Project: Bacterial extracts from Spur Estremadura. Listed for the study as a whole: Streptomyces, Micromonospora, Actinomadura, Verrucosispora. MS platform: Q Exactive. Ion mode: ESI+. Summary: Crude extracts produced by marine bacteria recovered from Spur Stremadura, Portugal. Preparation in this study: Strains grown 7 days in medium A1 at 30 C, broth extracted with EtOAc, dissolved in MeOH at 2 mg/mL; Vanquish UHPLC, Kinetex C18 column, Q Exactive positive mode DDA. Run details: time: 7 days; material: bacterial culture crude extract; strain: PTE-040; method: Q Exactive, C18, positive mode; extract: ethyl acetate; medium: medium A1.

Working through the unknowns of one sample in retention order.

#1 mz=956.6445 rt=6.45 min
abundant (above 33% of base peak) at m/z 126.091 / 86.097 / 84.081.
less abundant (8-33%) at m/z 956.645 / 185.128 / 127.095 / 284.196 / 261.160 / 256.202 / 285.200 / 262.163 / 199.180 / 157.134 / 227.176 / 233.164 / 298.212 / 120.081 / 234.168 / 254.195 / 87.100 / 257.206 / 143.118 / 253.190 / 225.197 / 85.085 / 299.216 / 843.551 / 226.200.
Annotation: Fragments with one fitting formula: 157.134 C8H17N2O+, 143.118 C7H15N2O+, 126.091 C7H12NO+, 120.081 C8H10N+, 86.097 C5H12N+, 84.081 C5H10N+.

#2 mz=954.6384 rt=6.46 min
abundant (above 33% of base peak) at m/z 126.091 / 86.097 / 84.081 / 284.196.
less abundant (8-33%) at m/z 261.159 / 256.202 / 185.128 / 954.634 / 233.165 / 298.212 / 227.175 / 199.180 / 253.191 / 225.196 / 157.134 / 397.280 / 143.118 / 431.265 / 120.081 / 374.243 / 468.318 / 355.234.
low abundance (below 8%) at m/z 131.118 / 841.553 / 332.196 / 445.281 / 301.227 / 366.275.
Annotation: Fragments with one fitting formula: 157.134 C8H17N2O+, 143.118 C7H15N2O+, 131.118 C6H15N2O+, 126.091 C7H12NO+, 120.081 C8H10N+, 86.097 C5H12N+, 84.081 C5H10N+.

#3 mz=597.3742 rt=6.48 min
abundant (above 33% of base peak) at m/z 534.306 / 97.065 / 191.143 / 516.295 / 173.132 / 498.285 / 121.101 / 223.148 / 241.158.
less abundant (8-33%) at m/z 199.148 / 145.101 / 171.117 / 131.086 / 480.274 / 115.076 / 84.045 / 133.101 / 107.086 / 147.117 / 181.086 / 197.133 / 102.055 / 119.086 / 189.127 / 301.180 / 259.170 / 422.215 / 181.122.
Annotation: Tentative formulas, best first: C31H53N2O9+ 0.60. Under C31H53N2O9+: peaks explained: 534.306 C29H44NO8+, 516.295 C29H42NO7+, 498.285 C29H40NO6+, 480.274 C29H38NO5+, 301.180 C19H25O3+, 259.170 C17H23O2+, 241.158 C17H21O+, 223.148 C17H19+, 199.148 C15H19+, 197.133 C15H17+, 191.143 C13H19O+, 189.127 C13H17O+, 181.122 C11H17O2+, 181.086 C10H13O3+, 173.132 C13H17+, 171.117 C13H15+, 147.117 C11H15+, 145.101 C11H13+, 133.101 C10H13+, 131.086 C10H11+, 121.101 C9H13+, 119.086 C9H11+, 115.076 C6H11O2+, 107.086 C8H11+, 102.055 C4H8NO2+, 97.065 C6H9O+, 84.045 C4H6NO+.

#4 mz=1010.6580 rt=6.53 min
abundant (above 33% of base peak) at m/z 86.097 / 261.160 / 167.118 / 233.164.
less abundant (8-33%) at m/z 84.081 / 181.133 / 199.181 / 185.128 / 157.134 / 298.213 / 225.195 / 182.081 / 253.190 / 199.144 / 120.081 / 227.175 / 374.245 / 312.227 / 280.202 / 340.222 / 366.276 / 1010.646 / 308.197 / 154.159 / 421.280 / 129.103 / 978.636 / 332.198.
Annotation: Fragments with one fitting formula: 167.118 C9H15N2O+, 157.134 C8H17N2O+, 154.159 C10H20N+, 129.103 C6H13N2O+, 120.081 C8H10N+, 86.097 C5H12N+, 84.081 C5H10N+.

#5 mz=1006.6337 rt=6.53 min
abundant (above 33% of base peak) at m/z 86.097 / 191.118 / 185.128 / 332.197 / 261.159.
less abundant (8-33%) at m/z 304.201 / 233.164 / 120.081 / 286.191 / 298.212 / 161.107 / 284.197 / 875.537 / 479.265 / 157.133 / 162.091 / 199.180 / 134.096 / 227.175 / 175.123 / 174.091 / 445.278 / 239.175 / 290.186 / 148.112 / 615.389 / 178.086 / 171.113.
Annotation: Fragments with one fitting formula: 171.113 C8H15N2O2+, 161.107 C10H13N2+, 157.133 C8H17N2O+, 148.112 C10H14N+, 134.096 C9H12N+, 120.081 C8H10N+, 86.097 C5H12N+.

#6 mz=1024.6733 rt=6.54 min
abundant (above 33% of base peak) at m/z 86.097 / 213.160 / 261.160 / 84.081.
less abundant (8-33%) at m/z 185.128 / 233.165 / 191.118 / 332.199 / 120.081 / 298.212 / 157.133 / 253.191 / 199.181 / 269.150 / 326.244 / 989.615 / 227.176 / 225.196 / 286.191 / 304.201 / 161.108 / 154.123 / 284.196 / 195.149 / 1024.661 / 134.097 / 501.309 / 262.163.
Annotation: Fragments with one fitting formula: 161.108 C10H13N2+, 157.133 C8H17N2O+, 154.123 C9H16NO+, 134.097 C9H12N+, 120.081 C8H10N+, 86.097 C5H12N+.

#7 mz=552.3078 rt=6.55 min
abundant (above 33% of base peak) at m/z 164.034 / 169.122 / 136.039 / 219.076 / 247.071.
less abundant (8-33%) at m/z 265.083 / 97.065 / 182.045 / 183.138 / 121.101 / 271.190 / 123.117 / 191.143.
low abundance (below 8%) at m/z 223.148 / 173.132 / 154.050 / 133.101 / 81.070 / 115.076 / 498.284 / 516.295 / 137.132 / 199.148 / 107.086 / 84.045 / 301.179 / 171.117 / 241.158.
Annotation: Fragments with one fitting formula: 173.132 C13H17+, 169.122 C10H17O2+, 154.050 C7H8NO3+, 137.132 C10H17+, 133.101 C10H13+, 123.117 C9H15+, 121.101 C9H13+, 115.076 C6H11O2+, 107.086 C8H11+, 97.065 C6H9O+, 84.045 C4H6NO+, 81.070 C6H9+.

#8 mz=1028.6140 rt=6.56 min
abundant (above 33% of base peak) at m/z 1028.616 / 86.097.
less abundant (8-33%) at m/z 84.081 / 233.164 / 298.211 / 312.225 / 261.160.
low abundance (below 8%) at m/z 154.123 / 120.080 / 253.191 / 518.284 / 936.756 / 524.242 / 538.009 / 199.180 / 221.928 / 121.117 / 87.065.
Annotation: Fragments with one fitting formula: 154.123 C9H16NO+, 120.080 C8H10N+, 86.097 C5H12N+, 84.081 C5H10N+.

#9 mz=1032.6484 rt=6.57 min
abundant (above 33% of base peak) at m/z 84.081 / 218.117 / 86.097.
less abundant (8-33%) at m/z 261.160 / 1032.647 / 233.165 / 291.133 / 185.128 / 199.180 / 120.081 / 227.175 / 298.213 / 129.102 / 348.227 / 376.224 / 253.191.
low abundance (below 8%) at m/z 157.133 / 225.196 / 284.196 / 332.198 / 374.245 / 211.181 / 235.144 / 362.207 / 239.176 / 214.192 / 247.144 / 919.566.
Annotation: Fragments with one fitting formula: 129.102 C6H13N2O+, 120.081 C8H10N+, 86.097 C5H12N+, 84.081 C5H10N+.

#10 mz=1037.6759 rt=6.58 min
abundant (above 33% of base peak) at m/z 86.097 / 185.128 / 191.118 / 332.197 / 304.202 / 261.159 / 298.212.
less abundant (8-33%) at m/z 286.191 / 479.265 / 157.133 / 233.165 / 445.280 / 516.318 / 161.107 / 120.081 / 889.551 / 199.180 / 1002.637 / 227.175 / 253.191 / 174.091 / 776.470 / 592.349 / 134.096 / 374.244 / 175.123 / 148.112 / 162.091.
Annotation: Neutral losses: H2O + NH3 to 1002.637. Fragments with one fitting formula: 161.107 C10H13N2+, 157.133 C8H17N2O+, 148.112 C10H14N+, 134.096 C9H12N+, 120.081 C8H10N+, 86.097 C5H12N+.

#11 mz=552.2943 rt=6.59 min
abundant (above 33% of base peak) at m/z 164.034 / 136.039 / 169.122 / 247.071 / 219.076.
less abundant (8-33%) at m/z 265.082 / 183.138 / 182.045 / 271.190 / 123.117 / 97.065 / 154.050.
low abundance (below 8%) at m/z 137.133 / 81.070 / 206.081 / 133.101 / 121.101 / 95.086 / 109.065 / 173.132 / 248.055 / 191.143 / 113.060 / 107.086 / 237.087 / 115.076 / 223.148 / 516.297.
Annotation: Fragments with one fitting formula: 169.122 C10H17O2+, 154.050 C7H8NO3+, 137.133 C10H17+, 133.101 C10H13+, 123.117 C9H15+, 97.065 C6H9O+, 81.070 C6H9+.

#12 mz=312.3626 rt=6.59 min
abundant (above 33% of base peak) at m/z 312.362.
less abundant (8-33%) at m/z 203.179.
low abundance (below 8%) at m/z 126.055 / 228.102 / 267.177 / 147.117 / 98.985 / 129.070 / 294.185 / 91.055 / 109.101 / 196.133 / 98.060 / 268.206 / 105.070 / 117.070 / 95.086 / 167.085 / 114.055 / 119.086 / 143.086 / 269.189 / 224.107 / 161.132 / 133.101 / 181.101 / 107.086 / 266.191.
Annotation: Fragments with one fitting formula: 109.101 C8H13+, 107.086 C8H11+, 105.070 C8H9+, 98.060 C5H8NO+, 95.086 C7H11+, 91.055 C7H7+.

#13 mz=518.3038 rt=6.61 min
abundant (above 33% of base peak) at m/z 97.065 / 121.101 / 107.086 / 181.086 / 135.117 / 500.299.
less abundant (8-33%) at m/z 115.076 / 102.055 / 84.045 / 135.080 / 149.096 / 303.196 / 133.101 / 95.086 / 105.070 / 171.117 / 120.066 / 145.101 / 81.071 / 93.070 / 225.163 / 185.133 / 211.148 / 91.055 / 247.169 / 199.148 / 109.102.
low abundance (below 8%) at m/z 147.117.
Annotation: Fragments with one fitting formula: 171.117 C13H15+, 149.096 C10H13O+, 147.117 C11H15+, 145.101 C11H13+, 135.117 C10H15+, 135.080 C9H11O+, 133.101 C10H13+, 121.101 C9H13+, 120.066 C4H10NO3+, 115.076 C6H11O2+, 109.102 C8H13+, 107.086 C8H11+, 105.070 C8H9+, 102.055 C4H8NO2+, 97.065 C6H9O+, 95.086 C7H11+, 93.070 C7H9+, 91.055 C7H7+, 84.045 C4H6NO+.

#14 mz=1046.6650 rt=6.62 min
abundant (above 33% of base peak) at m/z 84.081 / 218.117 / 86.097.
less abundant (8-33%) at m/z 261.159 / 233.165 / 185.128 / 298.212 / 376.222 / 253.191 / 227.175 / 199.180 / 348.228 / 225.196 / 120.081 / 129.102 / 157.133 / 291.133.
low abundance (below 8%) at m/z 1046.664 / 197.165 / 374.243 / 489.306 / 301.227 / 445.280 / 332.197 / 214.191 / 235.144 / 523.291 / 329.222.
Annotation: Fragments with one fitting formula: 157.133 C8H17N2O+, 129.102 C6H13N2O+, 120.081 C8H10N+, 86.097 C5H12N+, 84.081 C5H10N+.

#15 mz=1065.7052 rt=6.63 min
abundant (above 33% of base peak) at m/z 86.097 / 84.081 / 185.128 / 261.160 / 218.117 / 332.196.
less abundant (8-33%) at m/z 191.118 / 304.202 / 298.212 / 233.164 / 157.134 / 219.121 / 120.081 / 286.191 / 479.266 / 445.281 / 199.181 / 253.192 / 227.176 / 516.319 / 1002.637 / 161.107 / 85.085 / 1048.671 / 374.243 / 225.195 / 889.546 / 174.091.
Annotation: Fragments with one fitting formula: 161.107 C10H13N2+, 157.134 C8H17N2O+, 120.081 C8H10N+, 86.097 C5H12N+, 84.081 C5H10N+.
